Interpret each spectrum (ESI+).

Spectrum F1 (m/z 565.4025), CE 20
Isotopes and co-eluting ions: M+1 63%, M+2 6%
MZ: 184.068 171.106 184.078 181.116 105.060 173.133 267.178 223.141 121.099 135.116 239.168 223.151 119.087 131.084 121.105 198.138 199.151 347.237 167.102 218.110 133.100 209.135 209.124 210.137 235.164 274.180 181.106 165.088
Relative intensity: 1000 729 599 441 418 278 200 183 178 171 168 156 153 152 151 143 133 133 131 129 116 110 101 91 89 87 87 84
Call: Best ion formula, uncertain: C40H53O2+. Another ion of the same compound would help confirm this. Much of the strong signal is not assigned to this ion. Retention time: 154 s.

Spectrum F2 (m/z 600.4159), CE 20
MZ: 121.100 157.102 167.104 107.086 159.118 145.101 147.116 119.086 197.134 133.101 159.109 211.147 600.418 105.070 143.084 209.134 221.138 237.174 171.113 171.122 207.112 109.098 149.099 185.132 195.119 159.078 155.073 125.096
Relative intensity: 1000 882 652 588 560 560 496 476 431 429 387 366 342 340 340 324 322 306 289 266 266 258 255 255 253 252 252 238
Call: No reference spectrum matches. Formula: undetermined. Fragments with one fitting formula: 119.086 C9H11+, 107.086 C8H11+. Retention time: 155 s.

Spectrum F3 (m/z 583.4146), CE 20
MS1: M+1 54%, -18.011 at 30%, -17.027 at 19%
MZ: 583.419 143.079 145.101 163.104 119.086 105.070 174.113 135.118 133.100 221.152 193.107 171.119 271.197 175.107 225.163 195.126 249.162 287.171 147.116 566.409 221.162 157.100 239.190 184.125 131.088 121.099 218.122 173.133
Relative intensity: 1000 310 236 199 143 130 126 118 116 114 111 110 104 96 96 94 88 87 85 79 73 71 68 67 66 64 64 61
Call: Best ion formula, uncertain: C40H55O3+. Retention time: 157 s.

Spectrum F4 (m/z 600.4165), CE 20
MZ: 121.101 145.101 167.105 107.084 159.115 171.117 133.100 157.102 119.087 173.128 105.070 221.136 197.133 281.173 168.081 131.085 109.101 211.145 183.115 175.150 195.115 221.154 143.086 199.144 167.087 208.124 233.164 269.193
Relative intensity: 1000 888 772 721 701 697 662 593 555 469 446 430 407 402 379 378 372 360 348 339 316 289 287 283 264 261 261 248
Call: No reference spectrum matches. Formula: undetermined. Fragments with one fitting formula: 143.086 C11H11+, 105.070 C8H9+. Retention time: 152 s.

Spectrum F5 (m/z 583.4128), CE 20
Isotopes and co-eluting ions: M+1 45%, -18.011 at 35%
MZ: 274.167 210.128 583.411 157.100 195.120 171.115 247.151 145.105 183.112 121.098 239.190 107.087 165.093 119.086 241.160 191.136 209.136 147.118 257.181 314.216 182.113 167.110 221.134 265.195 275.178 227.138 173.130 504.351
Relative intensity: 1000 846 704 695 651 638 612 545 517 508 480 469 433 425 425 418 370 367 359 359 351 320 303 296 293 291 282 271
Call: Best ion formula, uncertain: C40H55O3+. Much of the strong signal is not assigned to this ion. Retention time: 154 s.

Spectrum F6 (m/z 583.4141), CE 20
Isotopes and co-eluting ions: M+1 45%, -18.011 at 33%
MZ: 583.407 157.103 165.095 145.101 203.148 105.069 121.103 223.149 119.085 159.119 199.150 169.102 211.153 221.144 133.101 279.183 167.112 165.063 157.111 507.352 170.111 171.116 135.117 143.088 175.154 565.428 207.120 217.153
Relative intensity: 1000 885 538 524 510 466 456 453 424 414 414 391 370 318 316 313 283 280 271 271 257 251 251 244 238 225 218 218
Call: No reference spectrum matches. Formula: undetermined. Retention time: 155 s.

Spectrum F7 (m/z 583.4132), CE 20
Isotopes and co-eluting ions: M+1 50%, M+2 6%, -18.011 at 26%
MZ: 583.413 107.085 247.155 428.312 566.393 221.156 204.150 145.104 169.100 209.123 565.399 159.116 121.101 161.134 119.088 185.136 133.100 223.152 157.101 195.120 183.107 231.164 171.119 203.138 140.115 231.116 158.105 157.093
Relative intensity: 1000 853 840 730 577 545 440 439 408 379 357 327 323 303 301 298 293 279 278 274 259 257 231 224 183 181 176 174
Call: Best ion formula, uncertain: C40H55O3+. Retention time: 156 s.

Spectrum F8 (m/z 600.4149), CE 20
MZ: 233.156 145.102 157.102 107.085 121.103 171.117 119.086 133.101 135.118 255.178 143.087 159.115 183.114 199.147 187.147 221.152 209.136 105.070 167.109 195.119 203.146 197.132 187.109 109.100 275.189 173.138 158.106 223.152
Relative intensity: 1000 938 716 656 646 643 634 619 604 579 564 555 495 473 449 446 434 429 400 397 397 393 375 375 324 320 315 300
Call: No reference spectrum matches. Formula: undetermined. Fragments with one fitting formula: 135.118 C10H15+, 119.086 C9H11+. Retention time: 156 s.

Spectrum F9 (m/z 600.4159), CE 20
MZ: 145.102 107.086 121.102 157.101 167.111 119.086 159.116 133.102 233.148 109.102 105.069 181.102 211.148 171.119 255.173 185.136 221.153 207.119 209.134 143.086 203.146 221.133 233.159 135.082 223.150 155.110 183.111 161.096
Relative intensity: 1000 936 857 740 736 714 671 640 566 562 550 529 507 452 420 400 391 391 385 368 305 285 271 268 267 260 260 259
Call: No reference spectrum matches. Formula: undetermined. Fragments with one fitting formula: 119.086 C9H11+, 109.102 C8H13+, 107.086 C8H11+. Retention time: 155 s.

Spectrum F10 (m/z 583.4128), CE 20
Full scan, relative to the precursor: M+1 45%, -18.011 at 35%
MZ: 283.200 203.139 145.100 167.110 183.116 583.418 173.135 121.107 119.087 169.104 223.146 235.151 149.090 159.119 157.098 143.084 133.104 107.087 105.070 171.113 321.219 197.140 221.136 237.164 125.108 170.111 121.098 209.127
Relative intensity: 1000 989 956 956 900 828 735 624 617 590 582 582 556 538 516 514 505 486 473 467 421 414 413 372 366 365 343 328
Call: Best ion formula, uncertain: C40H55O3+. Much of the strong signal is not assigned to this ion. Retention time: 154 s.

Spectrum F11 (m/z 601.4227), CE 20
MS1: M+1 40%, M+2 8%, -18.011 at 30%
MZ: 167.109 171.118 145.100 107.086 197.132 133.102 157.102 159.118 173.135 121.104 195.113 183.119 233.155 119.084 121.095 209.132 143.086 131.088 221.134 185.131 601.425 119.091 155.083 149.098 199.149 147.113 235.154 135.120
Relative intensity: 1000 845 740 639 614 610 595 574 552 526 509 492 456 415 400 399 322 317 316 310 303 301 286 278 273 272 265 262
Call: Ion formula C40H57O4+; adduct and structure open. This scan alone may not settle the call. Estimated probability 0.98. Retention time: 154 s.
Peak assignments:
- 107.086 C8H11+
- 119.084 C9H11+
- 133.102 C10H13+
- 143.086 C11H11+
- 145.100 C11H13+
- 149.098 C10H13O+
- 157.102 C12H13+
- 159.118 C12H15+
- 171.118 C13H15+
- 185.131 C14H17+
- 197.132 C15H17+
- 199.149 C15H19+
- 209.132 C16H17+
- 221.134 C17H17+
- 233.155 C15H21O2+
- 601.425 precursor

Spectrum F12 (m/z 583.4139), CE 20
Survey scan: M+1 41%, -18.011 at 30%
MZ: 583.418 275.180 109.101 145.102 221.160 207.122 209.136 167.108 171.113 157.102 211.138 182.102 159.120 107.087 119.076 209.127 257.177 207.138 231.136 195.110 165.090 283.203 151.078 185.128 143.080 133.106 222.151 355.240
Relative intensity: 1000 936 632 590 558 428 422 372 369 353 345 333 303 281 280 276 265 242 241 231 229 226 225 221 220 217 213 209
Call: Ion formula C40H55O3+; adduct and structure open. Another ion of the same compound would help confirm this. Retention time: 151 s.

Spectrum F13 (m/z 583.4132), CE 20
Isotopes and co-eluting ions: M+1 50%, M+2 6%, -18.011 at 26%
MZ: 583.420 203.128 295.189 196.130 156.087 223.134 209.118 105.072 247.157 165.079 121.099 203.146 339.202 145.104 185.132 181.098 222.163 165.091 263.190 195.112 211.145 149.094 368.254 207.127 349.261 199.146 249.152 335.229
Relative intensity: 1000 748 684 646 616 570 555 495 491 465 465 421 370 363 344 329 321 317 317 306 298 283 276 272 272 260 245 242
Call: Ion formula C40H55O3+; adduct and structure open. Another ion of the same compound would help confirm this. Much of the strong signal is not assigned to this ion. Retention time: 156 s.

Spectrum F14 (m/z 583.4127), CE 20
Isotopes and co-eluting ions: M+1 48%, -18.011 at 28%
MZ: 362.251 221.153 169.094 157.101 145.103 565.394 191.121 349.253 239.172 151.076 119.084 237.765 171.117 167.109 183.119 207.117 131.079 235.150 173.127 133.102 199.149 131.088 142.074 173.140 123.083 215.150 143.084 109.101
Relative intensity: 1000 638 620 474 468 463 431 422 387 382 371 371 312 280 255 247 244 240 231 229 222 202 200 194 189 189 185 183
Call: Best ion formula, uncertain: C40H55O3+. Another ion of the same compound would help confirm this. Retention time: 152 s.

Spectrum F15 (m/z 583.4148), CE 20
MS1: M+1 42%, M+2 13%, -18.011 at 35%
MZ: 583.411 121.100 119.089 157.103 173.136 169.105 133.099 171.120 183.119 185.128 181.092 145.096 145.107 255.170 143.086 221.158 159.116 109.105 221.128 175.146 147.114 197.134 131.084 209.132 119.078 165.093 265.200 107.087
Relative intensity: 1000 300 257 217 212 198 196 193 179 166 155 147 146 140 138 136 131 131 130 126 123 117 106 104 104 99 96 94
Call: Best ion formula, uncertain: C40H55O3+. Much of the strong signal is not assigned to this ion. Retention time: 153 s.

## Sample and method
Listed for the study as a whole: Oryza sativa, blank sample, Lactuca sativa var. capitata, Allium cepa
Instrument: Waters Xevo G2 Q-Tof
This injection: tissue: leaf, stem; organism: Arachis hypogaea; growth med: soil (promix and vermiculite)
Title: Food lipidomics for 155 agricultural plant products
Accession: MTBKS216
